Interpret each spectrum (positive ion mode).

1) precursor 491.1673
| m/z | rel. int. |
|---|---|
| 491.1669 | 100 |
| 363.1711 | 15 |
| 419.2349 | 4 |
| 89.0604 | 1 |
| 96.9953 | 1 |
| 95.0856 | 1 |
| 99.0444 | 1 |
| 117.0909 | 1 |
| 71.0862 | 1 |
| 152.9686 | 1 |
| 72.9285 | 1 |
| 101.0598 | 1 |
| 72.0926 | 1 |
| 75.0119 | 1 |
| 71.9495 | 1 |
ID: Small ions: 95.0856 C7H11+, 89.0604 C4H9O2+. Observed at 17.9 min.

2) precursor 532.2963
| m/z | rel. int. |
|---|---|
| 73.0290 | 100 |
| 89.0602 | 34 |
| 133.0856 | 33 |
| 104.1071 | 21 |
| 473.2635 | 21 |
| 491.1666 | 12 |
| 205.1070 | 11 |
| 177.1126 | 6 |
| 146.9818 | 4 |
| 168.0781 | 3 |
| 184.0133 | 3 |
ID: Small ions: 104.1071 C5H14NO+, 89.0602 C4H9O2+, 73.0290 C3H5O2+. Observed at 17.9 min.

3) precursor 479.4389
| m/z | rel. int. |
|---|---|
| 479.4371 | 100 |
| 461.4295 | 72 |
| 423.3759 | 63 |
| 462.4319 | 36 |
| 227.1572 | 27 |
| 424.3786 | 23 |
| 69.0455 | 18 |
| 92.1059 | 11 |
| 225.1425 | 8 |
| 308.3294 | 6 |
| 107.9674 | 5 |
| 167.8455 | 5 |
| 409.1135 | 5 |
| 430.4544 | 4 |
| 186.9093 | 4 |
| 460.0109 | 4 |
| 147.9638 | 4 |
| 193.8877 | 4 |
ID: Small ions: 69.0455 C3H5N2+. Observed at 17.9 min.

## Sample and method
Source: Theonella swinhoei
Instrument: Q Exactive
Preparation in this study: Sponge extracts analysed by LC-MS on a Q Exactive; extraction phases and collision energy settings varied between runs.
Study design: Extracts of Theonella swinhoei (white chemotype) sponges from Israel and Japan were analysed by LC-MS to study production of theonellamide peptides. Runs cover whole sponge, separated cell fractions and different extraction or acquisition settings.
Data set: Theonella swinhoei (white chemotype)
